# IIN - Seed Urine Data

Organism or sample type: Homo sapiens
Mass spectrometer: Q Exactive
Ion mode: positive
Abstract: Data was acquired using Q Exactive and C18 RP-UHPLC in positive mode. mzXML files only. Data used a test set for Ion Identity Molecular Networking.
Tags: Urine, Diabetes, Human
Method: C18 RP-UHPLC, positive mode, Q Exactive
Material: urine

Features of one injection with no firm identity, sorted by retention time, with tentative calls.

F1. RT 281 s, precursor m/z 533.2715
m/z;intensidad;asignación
199.021;12.0;C6H8NaO6+
357.240;100.0;C21H34NaO3+ (loss of C6H8O6)
358.244;9.9;
533.271;12.3;precursor
What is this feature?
C27H42NaO9+; most likely C27H42O9 as [M+Na]+. No structure assigned. Likely class: Steroids and steroid derivatives.
Structure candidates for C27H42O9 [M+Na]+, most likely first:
17alpha-hydroxypregnanolone glucuronide, CC(=O)C1(O)CCC2C3CCC4CC(OC5OC(C(=O)O)C(O)C(O)C5O)CCC4(C)C3CCC21C: 8%
CC12CCC(O)CC1CCC1C2CCC2(C)C(C(=O)COC3OC(C(=O)O)C(O)C(O)C3O)CCC12: 6%
not listed: 86%

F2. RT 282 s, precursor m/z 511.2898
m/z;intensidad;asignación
81.070;6.0;C6H9+
95.085;6.0;C7H11+
109.101;6.6;C8H13+
111.080;9.9;C7H11O+
135.117;8.7;C10H15+
141.018;6.4;C6H5O4+
161.132;8.1;C12H17+
173.133;5.9;C13H17+
201.127;6.4;C14H17O+
255.210;6.5;C19H27+
257.191;6.9;C18H25O+
257.225;6.0;C19H29+
271.241;12.3;C20H31+
281.226;37.5;C21H29+
299.236;100.0;C21H31O+
300.239;11.3;
317.247;29.1;C21H33O2+ (loss of C6H10O7)
335.219;8.2;
Annotation?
[M+H]+ of C27H42O9; a weak lead is 17alpha-hydroxypregnanolone glucuronide, CC(=O)C1(O)CCC2C3CCC4CC(OC5OC(C(=O)O)C(O)C(O)C5O)CCC4(C)C3CCC21C or something close to it. Likely class: Steroids and steroid derivatives.
Structure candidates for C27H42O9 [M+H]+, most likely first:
17alpha-hydroxypregnanolone glucuronide, CC(=O)C1(O)CCC2C3CCC4CC(OC5OC(C(=O)O)C(O)C(O)C5O)CCC4(C)C3CCC21C: 41%
CC12CCC(O)CC1CCC1C2CCC2(C)C(C(=O)COC3OC(C(=O)O)C(O)C(O)C3O)CCC12: 6%
not listed: 53%

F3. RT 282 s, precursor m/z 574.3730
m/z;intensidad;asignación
61.040;13.5;
81.070;13.1;C6H9+
85.028;10.6;C4H5O2+
95.085;11.7;C7H11+
114.066;9.5;
141.018;13.7;C6H5O4+
281.226;12.2;C21H29+
282.230;12.9;
283.233;13.7;
299.236;32.7;C21H31O+
300.240;39.9;
301.243;44.0;
318.251;10.6;
319.255;13.2;
398.341;67.7;C27H44NO+ (loss of C6H8O6)
399.301;22.6;
516.204;9.6;
574.374;100.0;precursor
Annotation?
Tentative composition C33H52NO7+. This scan alone may not settle the call.

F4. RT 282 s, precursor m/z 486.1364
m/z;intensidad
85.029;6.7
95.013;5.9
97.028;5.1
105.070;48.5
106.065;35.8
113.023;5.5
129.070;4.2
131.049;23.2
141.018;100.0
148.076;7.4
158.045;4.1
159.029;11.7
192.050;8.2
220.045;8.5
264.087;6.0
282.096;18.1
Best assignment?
Low-mass fragments fit 113.023 C5H5O3+, 106.065 C7H8N+, 105.070 C8H9+, 97.028 C5H5O2+, 95.013 C5H3O2+, 85.029 C4H5O2+. Candidate ion formulas, none certain: C17H29NO13P+ (100% of fragment height); C22H25NNaO10+ (100% of fragment height). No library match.

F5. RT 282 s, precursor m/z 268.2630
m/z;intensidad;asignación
55.055;15.7;C4H7+
57.070;17.6;C4H9+
60.045;26.3;C2H6NO+
69.070;33.7;C5H9+ (loss of C12H25NO)
71.086;14.8;C5H11+ (loss of C12H23NO)
72.045;17.4;C3H6NO+ (loss of C14H28)
83.086;27.2;C6H11+ (loss of C11H23NO)
85.028;91.5;
95.086;12.2;C7H11+ (loss of C10H23NO)
97.101;28.1;C7H13+ (loss of C10H21NO)
111.117;9.9;C8H15+ (loss of C9H19NO)
139.039;10.1;
167.143;14.5;C11H19O+ (loss of C6H15N)
194.117;8.9;
208.133;59.1;
209.117;30.9;
226.253;99.5;C15H32N+ (loss of C2H2O)
268.263;100.0;precursor
What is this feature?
Tentative composition C17H34NO+.

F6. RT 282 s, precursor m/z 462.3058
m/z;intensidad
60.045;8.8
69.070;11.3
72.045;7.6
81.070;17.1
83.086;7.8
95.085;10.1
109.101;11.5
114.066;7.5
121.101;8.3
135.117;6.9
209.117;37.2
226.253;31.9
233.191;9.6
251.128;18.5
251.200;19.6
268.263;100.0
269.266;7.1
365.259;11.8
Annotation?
Candidate ion formulas, none certain: C23H44NO8+ (88% of fragment height). If C23H44NO8+: peaks explained: 268.263 C17H34NO+, 251.200 C16H27O2+, 251.128 C14H19O4+, 233.191 C16H25O+, 226.253 C15H32N+, 209.117 C12H17O3+, 135.117 C10H15+, 121.101 C9H13+, 109.101 C8H13+, 95.085 C7H11+, 83.086 C6H11+, 81.070 C6H9+, 69.070 C5H9+. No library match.

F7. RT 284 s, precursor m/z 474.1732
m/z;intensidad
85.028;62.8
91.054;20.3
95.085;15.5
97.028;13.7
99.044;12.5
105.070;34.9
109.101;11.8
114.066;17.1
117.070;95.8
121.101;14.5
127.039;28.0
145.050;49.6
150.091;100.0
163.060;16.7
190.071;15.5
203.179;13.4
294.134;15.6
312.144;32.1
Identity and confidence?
Low-mass fragments fit 150.091 C9H12NO+, 127.039 C6H7O3+, 121.101 C9H13+, 117.070 C9H9+, 114.066 C4H8N3O+, 109.101 C8H13+, 105.070 C8H9+, 97.028 C5H5O2+, 95.085 C7H11+, 91.054 C7H7+, 85.028 C4H5O2+. Candidate ion formulas, none certain: C24H28NO9+ (96% of fragment height). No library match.

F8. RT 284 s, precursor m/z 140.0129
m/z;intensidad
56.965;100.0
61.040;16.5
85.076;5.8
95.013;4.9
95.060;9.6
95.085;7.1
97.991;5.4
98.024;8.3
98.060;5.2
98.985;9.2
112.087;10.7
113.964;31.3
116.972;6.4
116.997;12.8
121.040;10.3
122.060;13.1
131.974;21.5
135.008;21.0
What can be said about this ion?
No formula scored well. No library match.

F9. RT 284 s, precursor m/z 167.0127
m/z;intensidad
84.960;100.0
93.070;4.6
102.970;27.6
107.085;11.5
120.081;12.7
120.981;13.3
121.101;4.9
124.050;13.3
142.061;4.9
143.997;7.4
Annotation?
Likely inorganic or metal-containing ion. This scan alone may not settle the call.

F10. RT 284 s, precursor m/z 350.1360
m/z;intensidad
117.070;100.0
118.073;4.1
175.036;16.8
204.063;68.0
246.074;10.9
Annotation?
Low-mass fragments fit 117.070 C9H9+. Candidate ion formulas, none certain: C14H25NO7P+ (95% of fragment height); C19H21NNaO4+ (90% of fragment height). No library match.

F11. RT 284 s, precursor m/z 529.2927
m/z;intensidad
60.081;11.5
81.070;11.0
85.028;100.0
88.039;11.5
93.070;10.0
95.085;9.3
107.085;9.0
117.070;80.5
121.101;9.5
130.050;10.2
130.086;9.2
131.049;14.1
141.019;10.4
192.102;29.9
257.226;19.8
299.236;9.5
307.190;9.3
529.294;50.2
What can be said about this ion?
Low-mass fragments fit 141.019 C6H5O4+, 130.050 C5H8NO3+, 121.101 C9H13+, 117.070 C9H9+, 107.085 C8H11+, 95.085 C7H11+, 93.070 C7H9+, 88.039 C3H6NO2+, 85.028 C4H5O2+, 81.070 C6H9+, 60.081 C3H10N+. Candidate ion formulas, none certain: C26H45N2O7S+ (97% of fragment height). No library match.

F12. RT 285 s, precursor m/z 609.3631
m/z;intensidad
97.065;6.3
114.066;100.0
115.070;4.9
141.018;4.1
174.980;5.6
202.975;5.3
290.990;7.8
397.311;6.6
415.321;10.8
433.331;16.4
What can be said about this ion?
Composition C33H53O10+; not identified further. This scan alone may not settle the call.

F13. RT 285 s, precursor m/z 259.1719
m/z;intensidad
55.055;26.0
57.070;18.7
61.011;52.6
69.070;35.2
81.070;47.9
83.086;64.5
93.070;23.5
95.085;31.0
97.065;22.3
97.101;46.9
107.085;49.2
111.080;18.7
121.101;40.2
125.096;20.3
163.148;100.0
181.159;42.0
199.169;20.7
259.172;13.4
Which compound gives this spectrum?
Candidate ion formulas, none certain: C14H27O2S+ (100% of fragment height). If C14H27O2S+: fragments: 199.169 C12H23O2+, 181.159 C12H21O+, 163.148 C12H19+, 125.096 C8H13O+, 121.101 C9H13+, 111.080 C7H11O+, 107.085 C8H11+, 97.101 C7H13+, 97.065 C6H9O+, 95.085 C7H11+, 93.070 C7H9+, 83.086 C6H11+, 81.070 C6H9+, 69.070 C5H9+, 61.011 C2H5S+, 57.070 C4H9+, 55.055 C4H7+. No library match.

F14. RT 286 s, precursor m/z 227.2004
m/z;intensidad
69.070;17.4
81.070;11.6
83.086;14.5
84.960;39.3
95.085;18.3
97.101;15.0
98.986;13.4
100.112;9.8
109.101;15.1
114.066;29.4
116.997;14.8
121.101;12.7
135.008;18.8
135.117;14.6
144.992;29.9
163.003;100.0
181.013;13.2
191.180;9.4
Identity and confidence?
Composition C14H27O2+; not identified further. This scan alone may not settle the call. Much of the strong signal is not assigned to this ion.

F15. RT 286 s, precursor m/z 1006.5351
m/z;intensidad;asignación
76.039;8.3;C2H6NO2+
121.101;14.4;C9H13+
194.066;8.3;C6H12NO6+
255.210;19.1;C19H27+
273.221;20.6;C19H29O+
301.215;18.3;C20H29O2+
319.226;100.0;C20H31O3+
320.230;8.9;
336.253;6.6;C20H34NO3+
512.283;6.1;
What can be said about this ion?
Tentative composition C52H80NO18+. Another ion of the same compound would help confirm this.

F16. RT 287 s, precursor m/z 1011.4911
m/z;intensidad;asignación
117.070;45.7;C9H9+
178.086;19.6;
181.011;7.9;C6H6NaO5+
199.021;100.0;C6H8NaO6+
341.209;49.9;C20H30NaO3+
517.240;51.3;C26H38NaO9+
Which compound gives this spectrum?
Tentative composition C52H76NaO18+. Likely class: Prenol lipids.

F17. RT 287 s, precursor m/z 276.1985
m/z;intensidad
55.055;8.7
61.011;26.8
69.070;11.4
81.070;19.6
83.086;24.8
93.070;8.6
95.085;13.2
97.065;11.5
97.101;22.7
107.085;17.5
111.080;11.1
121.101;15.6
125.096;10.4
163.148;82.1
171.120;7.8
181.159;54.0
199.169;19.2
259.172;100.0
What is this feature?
Precursor loses NH3 to 259.172. Candidate ion formulas, none certain: C14H30NO2S+ (100% of fragment height). The first would be C14H29NO2S as [M+H]+. If C14H30NO2S+: peaks explained: 259.172 C14H27O2S+, 199.169 C12H23O2+, 181.159 C12H21O+, 171.120 C10H19S+, 163.148 C12H19+, 125.096 C8H13O+, 121.101 C9H13+, 111.080 C7H11O+, 107.085 C8H11+, 97.101 C7H13+, 97.065 C6H9O+, 95.085 C7H11+, 93.070 C7H9+, 83.086 C6H11+, 81.070 C6H9+, 69.070 C5H9+, 61.011 C2H5S+, 55.055 C4H7+. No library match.

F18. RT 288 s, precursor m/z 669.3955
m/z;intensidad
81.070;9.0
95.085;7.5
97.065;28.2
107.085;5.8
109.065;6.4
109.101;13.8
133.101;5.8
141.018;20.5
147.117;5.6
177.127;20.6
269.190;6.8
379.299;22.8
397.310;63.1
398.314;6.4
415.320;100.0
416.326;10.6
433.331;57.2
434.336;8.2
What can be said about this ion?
Low-mass fragments fit 147.117 C11H15+, 133.101 C10H13+, 109.101 C8H13+, 109.065 C7H9O+, 107.085 C8H11+, 97.065 C6H9O+, 95.085 C7H11+, 81.070 C6H9+. Candidate ion formulas, none certain: C34H57N2O11+ (100% of fragment height). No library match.

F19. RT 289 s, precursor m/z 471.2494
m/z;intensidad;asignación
87.044;1.4;C4H7O2+
114.066;1.9;
162.112;0.5;C7H16NO3+
171.056;1.5;
189.127;1.7;C13H17O+
199.051;0.5;
283.107;0.6;
295.159;0.8;C13H27O5S+ (loss of C8H13N2NaO)
295.187;3.4;
301.118;9.4;C11H22N2NaO4S+ (loss of C10H18O2)
324.159;1.5;C15H27NNaO3S+ (loss of C6H13NO3)
341.187;10.5;C15H30N2NaO3S+ (loss of C6H10O3)
369.181;1.8;C16H30N2NaO4S+ (loss of C5H10O2)
397.175;1.2;C17H30N2NaO5S+ (loss of C4H10O)
423.228;1.6;C20H36N2NaO4S+ (loss of CH4O2)
453.238;3.1;C21H38N2NaO5S+ (loss of H2O)
471.248;100.0;precursor
Annotation?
C21H40N2NaO6S+; most likely C21H40N2O6S as [M+Na]+. No structure assigned.
Structure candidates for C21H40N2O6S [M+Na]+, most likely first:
CCCCCCCC(O)CC(=O)SCCNC(=O)CCNC(=O)C(O)C(C)(C)CO (in silico): 13%
not listed: 87%

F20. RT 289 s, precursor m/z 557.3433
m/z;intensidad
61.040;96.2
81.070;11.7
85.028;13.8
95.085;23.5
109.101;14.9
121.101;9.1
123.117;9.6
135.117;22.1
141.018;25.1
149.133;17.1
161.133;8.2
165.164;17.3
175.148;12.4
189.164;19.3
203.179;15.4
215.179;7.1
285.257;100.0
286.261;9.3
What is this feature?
Candidate ion formulas, none certain: C28H49N2O9+ (100% of fragment height). If C28H49N2O9+: fragments: 285.257 C21H33+, 215.179 C16H23+, 203.179 C15H23+, 189.164 C14H21+, 175.148 C13H19+, 165.164 C12H21+, 161.133 C12H17+, 149.133 C11H17+, 141.018 C6H5O4+, 135.117 C10H15+, 123.117 C9H15+, 121.101 C9H13+, 109.101 C8H13+, 95.085 C7H11+, 85.028 C4H5O2+, 81.070 C6H9+. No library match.

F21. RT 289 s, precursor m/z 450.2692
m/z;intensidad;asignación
69.070;31.4;C5H9+
81.070;27.1;C6H9+
83.086;25.8;C6H11+
95.085;27.1;C7H11+
109.101;24.8;C8H13+
135.117;26.5;C10H15+
147.117;32.7;C11H15+
153.127;76.5;C10H17O+
161.132;24.9;C12H17+
203.179;51.5;C15H23+
221.190;40.0;C15H25O+
224.165;50.0;C13H22NO2+
231.141;52.2;
255.210;48.4;C19H27+ (loss of C2H13NO9)
310.260;27.5;
319.205;100.0;
320.208;33.1;
431.256;37.1;
Which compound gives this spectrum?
Tentative composition C21H40NO9+. Another ion of the same compound would help confirm this.

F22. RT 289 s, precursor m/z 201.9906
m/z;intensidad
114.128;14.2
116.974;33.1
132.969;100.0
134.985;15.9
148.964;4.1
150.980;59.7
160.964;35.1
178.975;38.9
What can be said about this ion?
Likely inorganic or metal-containing ion.

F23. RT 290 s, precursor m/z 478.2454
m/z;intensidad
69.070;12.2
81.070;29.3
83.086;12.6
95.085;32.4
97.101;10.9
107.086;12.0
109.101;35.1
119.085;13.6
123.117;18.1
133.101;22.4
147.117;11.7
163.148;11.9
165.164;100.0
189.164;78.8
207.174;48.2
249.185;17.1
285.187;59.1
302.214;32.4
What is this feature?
Precursor loses C6H8O6 to 302.214. Low-mass fragments fit 165.164 C12H21+, 163.148 C12H19+, 147.117 C11H15+, 133.101 C10H13+, 123.117 C9H15+, 119.085 C9H11+, 109.101 C8H13+, 107.086 C8H11+, 97.101 C7H13+, 95.085 C7H11+, 83.086 C6H11+, 81.070 C6H9+, 69.070 C5H9+. No formula scored well. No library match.

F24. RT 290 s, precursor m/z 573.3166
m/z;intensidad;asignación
76.039;31.1;C2H6NO2+
81.070;4.4;C6H9+
95.085;4.6;C7H11+
107.086;4.9;C8H11+
114.066;8.8;
131.070;8.3;C6H11O3+
135.117;4.8;C10H15+
149.108;12.5;C9H13N2+
257.227;4.5;C19H29+
361.263;27.5;C25H33N2+
379.225;4.5;C25H31O3+ (loss of C6H14N2O5)
379.274;94.0;C25H35N2O+ (loss of C6H10O7)
380.278;13.6;
397.285;100.0;C25H37N2O2+ (loss of C6H8O6)
398.289;11.6;
414.302;18.6;C26H40NO3+ (loss of C5H5NO5)
415.304;8.8;
573.316;34.4;precursor
Annotation?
Tentative composition C31H45N2O8+.

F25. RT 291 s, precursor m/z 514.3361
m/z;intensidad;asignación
81.070;10.7;C6H9+
95.085;21.1;C7H11+
107.086;8.3;C8H11+
109.101;17.2;C8H13+
121.101;14.5;C9H13+
123.117;12.0;C9H15+
135.117;19.6;C10H15+
141.018;27.2;C6H5O4+
149.132;19.4;C11H17+
159.029;9.8;C6H7O5+
161.132;11.2;C12H17+
175.148;14.6;C13H19+
189.164;18.1;C14H21+
203.179;17.0;C15H23+
285.257;100.0;C21H33+
303.231;15.1;C20H31O2+
337.177;24.7;
338.180;18.7;C14H28NO8+ (loss of C13H20)
What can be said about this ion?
[M+NH4]+ of C27H44O8; a weak lead is Pregnanediol glucuronide, CC(O)C1CCC2C3CCC4CC(OC5OC(C(=O)O)C(O)C(O)C5O)CCC4(C)C3CCC12C or something close to it.
Structure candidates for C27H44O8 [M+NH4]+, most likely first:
Pregnanediol glucuronide, CC(O)C1CCC2C3CCC4CC(OC5OC(C(=O)O)C(O)C(O)C5O)CCC4(C)C3CCC12C: 55%
CC(O)C1CCC2C3CCC4CC(OC5C(O)OC(C(=O)O)C(O)C5O)CCC4(C)C3CCC12C: 4%
CC1CC2CC(OC3OC(C(=O)O)C(O)C(O)C3O)CCC2(C)C2CCC3(C)C(CCC3(C)O)C12: 3%
CC(OC1OC(C(=O)O)C(O)C(O)C1O)C1CCC2C3CCC4CC(O)CCC4(C)C3CCC12C (in silico): 3%
not listed: 35%
